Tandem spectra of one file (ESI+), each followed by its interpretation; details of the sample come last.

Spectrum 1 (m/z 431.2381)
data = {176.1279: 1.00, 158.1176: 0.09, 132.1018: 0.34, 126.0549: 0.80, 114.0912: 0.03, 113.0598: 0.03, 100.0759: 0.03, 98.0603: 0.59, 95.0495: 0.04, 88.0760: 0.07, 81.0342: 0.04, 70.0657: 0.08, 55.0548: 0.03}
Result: Tentative formulas, best first: C20H35N2O8+ 0.59. Assuming C20H35N2O8+: assigned ions: 176.1279 C8H18NO3+, 158.1176 C8H16NO2+, 132.1018 C6H14NO2+, 126.0549 C6H8NO2+, 98.0603 C5H8NO+, 95.0495 C6H7O+, 88.0760 C4H10NO+, 70.0657 C4H8N+. RT 3.4 min.

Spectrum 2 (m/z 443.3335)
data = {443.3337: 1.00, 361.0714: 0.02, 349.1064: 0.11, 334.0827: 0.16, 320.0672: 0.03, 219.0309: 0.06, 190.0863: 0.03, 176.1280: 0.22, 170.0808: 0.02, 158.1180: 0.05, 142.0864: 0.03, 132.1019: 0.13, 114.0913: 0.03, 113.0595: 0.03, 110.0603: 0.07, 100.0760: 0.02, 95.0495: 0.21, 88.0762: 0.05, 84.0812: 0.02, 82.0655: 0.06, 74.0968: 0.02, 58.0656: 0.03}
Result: Fragments with one fitting formula: 158.1180 C8H16NO2+, 142.0864 C7H12NO2+, 132.1019 C6H14NO2+, 114.0913 C6H12NO+, 113.0595 C6H9O2+, 110.0603 C6H8NO+, 100.0760 C5H10NO+, 95.0495 C6H7O+, 88.0762 C4H10NO+, 84.0812 C5H10N+, 82.0655 C5H8N+, 74.0968 C4H12N+, 58.0656 C3H8N+. RT 3.8 min.

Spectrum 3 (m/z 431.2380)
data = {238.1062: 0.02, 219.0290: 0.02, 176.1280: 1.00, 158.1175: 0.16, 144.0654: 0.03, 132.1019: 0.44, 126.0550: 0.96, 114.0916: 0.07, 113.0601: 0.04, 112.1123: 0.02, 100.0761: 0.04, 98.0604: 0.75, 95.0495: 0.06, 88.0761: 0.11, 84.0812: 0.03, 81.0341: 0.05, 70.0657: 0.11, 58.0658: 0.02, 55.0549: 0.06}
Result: Tentative formulas, best first: C20H35N2O8+ 0.51. Assuming C20H35N2O8+: main product ions: 176.1280 C8H18NO3+, 158.1175 C8H16NO2+, 132.1019 C6H14NO2+, 126.0550 C6H8NO2+, 114.0916 C6H12NO+, 98.0604 C5H8NO+, 95.0495 C6H7O+, 88.0761 C4H10NO+, 81.0341 C5H5O+, 70.0657 C4H8N+, 55.0549 C4H7+. RT 3.5 min.

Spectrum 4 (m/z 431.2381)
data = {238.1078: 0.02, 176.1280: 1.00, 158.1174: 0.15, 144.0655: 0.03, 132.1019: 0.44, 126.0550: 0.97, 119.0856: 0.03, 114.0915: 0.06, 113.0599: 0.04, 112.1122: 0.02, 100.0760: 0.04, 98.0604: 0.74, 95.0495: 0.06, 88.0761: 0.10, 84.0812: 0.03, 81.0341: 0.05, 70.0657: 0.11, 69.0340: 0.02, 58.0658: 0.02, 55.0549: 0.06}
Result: Fragments with one fitting formula: 158.1174 C8H16NO2+, 132.1019 C6H14NO2+, 126.0550 C6H8NO2+, 114.0915 C6H12NO+, 98.0604 C5H8NO+, 95.0495 C6H7O+, 88.0761 C4H10NO+. Tentative formulas, best first: C20H35N2O8+ 0.50. RT 3.8 min.

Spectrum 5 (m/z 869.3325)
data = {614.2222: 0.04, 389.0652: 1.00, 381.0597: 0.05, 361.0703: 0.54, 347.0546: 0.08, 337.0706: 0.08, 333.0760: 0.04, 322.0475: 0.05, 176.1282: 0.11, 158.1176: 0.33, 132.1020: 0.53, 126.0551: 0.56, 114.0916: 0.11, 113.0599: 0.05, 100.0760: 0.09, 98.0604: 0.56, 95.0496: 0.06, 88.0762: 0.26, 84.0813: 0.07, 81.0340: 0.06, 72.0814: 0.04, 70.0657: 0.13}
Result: Fragments with one fitting formula: 158.1176 C8H16NO2+, 132.1020 C6H14NO2+, 126.0551 C6H8NO2+, 114.0916 C6H12NO+, 100.0760 C5H10NO+, 98.0604 C5H8NO+, 95.0496 C6H7O+, 88.0762 C4H10NO+, 84.0813 C5H10N+, 81.0340 C5H5O+. RT 3.5 min.

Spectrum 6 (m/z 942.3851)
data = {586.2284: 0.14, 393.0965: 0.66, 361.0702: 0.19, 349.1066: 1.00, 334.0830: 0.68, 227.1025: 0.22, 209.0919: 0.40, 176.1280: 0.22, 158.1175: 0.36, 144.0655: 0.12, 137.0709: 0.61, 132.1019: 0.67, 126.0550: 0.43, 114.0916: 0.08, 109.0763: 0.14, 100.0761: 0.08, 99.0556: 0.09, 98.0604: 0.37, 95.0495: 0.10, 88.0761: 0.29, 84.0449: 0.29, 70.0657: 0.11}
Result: Fragments with one fitting formula: 158.1175 C8H16NO2+, 144.0655 C6H10NO3+, 137.0709 C7H9N2O+, 132.1019 C6H14NO2+, 126.0550 C6H8NO2+, 114.0916 C6H12NO+, 109.0763 C6H9N2+, 100.0761 C5H10NO+, 99.0556 C4H7N2O+, 98.0604 C5H8NO+, 95.0495 C6H7O+, 88.0761 C4H10NO+, 84.0449 C4H6NO+. RT 3.7 min.

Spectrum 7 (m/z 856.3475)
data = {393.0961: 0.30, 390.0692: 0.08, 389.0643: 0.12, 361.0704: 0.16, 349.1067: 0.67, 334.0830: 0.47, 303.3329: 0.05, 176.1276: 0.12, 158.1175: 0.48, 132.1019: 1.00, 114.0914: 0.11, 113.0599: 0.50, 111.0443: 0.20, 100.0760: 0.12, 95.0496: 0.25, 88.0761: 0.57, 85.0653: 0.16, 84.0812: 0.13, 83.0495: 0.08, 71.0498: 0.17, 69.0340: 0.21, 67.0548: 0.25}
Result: Fragments with one fitting formula: 158.1175 C8H16NO2+, 132.1019 C6H14NO2+, 114.0914 C6H12NO+, 113.0599 C6H9O2+, 111.0443 C6H7O2+, 100.0760 C5H10NO+, 95.0496 C6H7O+, 88.0761 C4H10NO+, 85.0653 C5H9O+, 84.0812 C5H10N+, 83.0495 C5H7O+, 69.0340 C4H5O+. RT 3.6 min.

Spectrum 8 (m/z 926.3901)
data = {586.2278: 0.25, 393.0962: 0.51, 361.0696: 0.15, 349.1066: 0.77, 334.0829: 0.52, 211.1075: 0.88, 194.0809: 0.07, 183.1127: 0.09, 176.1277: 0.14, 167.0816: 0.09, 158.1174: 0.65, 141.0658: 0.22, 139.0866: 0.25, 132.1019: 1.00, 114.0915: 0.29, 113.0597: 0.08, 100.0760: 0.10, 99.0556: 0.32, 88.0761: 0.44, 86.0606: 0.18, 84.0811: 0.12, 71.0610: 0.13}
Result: Fragments with one fitting formula: 167.0816 C8H11N2O2+, 158.1174 C8H16NO2+, 141.0658 C6H9N2O2+, 139.0866 C7H11N2O+, 132.1019 C6H14NO2+, 114.0915 C6H12NO+, 113.0597 C6H9O2+, 100.0760 C5H10NO+, 99.0556 C4H7N2O+, 88.0761 C4H10NO+, 86.0606 C4H8NO+, 84.0811 C5H10N+. RT 3.6 min.

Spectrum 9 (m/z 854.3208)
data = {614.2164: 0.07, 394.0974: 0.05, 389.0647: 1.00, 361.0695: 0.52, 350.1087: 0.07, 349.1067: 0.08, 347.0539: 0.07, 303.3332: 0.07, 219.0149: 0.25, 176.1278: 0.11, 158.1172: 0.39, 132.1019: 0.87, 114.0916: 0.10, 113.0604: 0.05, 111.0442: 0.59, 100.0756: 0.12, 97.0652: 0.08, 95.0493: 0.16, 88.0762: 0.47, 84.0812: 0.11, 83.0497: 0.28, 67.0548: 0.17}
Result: Ion formula C43H52NO17+; adduct and structure open. Estimated probability 0.94. RT 3.6 min.
Annotated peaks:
m/z 394.0974 C14H20NO12+
m/z 350.1087 C13H20NO10+
m/z 349.1067 C21H17O5+
m/z 176.1278 C8H18NO3+
m/z 158.1172 C8H16NO2+
m/z 132.1019 C6H14NO2+
m/z 114.0916 C6H12NO+
m/z 113.0604 C6H9O2+
m/z 111.0442 C6H7O2+
m/z 100.0756 C5H10NO+
m/z 97.0652 C6H9O+
m/z 95.0493 C6H7O+
m/z 88.0762 C4H10NO+
m/z 84.0812 C5H10N+
m/z 83.0497 C5H7O+
m/z 67.0548 C5H7+

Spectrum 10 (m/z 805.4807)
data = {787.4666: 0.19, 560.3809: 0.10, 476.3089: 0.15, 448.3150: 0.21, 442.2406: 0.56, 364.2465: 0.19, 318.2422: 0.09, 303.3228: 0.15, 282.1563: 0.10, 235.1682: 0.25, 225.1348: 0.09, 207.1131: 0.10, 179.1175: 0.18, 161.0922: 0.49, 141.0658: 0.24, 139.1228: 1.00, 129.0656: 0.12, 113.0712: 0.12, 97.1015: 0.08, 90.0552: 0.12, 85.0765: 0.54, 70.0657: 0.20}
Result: Ion C39H65N8O10+, likely [M+H]+ of C39H64N8O10; structure open. Estimated probability 0.74. RT 3.7 min.
Annotated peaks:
m/z 476.3089 C21H42N5O7+
m/z 364.2465 C17H30N7O2+
m/z 303.3228 C15H39N6+
m/z 282.1563 C12H20N5O3+
m/z 235.1682 C13H21N3O+•
m/z 225.1348 C10H17N4O2+
m/z 207.1131 C11H15N2O2+
m/z 179.1175 C10H15N2O+
m/z 161.0922 C6H13N2O3+
m/z 141.0658 C6H9N2O2+
m/z 139.1228 C8H15N2+
m/z 129.0656 C5H9N2O2+
m/z 113.0712 C5H9N2O+
m/z 97.1015 C7H13+
m/z 90.0552 C3H8NO2+
m/z 85.0765 C4H9N2+
m/z 70.0657 C4H8N+

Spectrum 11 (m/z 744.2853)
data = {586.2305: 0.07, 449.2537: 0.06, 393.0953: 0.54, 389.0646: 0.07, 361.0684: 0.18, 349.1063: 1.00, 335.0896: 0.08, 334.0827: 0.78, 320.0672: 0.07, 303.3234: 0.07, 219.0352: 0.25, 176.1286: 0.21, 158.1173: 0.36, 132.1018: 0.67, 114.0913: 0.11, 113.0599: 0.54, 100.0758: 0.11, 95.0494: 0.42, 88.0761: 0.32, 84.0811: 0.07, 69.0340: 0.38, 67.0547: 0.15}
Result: Ion C37H46NO15+, likely [M+H]+ of C37H45NO15; structure open. Estimated probability 0.94. RT 3.8 min.
Annotated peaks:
m/z 586.2305 C30H36NO11+ loss of C7H10O4
m/z 449.2537 C25H37O7+
m/z 219.0352 C4H11O10+
m/z 176.1286 C8H18NO3+
m/z 158.1173 C8H16NO2+
m/z 132.1018 C6H14NO2+
m/z 114.0913 C6H12NO+
m/z 113.0599 C6H9O2+
m/z 100.0758 C5H10NO+
m/z 95.0494 C6H7O+
m/z 88.0761 C4H10NO+
m/z 84.0811 C5H10N+
m/z 69.0340 C4H5O+
m/z 67.0547 C5H7+

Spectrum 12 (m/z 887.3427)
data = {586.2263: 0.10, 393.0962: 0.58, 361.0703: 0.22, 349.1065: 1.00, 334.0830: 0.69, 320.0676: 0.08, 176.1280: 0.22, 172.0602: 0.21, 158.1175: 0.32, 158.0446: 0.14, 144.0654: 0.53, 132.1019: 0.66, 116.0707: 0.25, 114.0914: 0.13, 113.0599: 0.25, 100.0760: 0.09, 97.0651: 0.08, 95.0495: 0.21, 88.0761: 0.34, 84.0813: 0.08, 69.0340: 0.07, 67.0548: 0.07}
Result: Fragments with one fitting formula: 158.1175 C8H16NO2+, 144.0654 C6H10NO3+, 132.1019 C6H14NO2+, 116.0707 C5H10NO2+, 114.0914 C6H12NO+, 113.0599 C6H9O2+, 100.0760 C5H10NO+, 97.0651 C6H9O+, 95.0495 C6H7O+, 88.0761 C4H10NO+, 84.0813 C5H10N+, 69.0340 C4H5O+. RT 3.7 min.

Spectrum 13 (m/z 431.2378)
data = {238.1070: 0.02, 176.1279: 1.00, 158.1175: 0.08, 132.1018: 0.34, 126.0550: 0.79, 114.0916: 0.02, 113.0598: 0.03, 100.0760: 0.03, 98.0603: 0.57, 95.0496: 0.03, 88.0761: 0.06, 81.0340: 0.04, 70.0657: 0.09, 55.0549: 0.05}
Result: Fragments with one fitting formula: 158.1175 C8H16NO2+, 132.1018 C6H14NO2+, 126.0550 C6H8NO2+, 98.0603 C5H8NO+, 88.0761 C4H10NO+. Tentative formulas, best first: C20H35N2O8+ 0.18. RT 3.6 min.

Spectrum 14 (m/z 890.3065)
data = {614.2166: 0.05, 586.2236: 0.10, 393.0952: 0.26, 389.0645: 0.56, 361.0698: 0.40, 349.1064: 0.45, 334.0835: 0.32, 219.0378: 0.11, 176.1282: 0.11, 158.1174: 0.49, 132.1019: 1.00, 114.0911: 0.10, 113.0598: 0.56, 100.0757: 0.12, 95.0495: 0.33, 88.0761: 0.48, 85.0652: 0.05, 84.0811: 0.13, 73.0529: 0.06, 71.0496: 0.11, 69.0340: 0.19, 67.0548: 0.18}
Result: Fragments with one fitting formula: 158.1174 C8H16NO2+, 132.1019 C6H14NO2+, 114.0911 C6H12NO+, 113.0598 C6H9O2+, 100.0757 C5H10NO+, 95.0495 C6H7O+, 88.0761 C4H10NO+, 84.0811 C5H10N+, 71.0496 C4H7O+, 69.0340 C4H5O+, 67.0548 C5H7+. RT 3.5 min.

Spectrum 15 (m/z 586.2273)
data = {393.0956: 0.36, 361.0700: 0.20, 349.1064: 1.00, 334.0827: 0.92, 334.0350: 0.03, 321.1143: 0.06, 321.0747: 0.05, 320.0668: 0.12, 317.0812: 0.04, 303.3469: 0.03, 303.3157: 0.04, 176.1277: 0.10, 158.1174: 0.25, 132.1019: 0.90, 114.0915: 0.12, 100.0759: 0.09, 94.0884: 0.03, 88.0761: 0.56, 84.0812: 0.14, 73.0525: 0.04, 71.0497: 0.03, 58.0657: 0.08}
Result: Ion formula C30H36NO11+; adduct and structure open. RT 3.6 min.

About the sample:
Organism: Streptomyces sp.
Instrument: Q Exactive HF
Method: high mass range acquisition
Data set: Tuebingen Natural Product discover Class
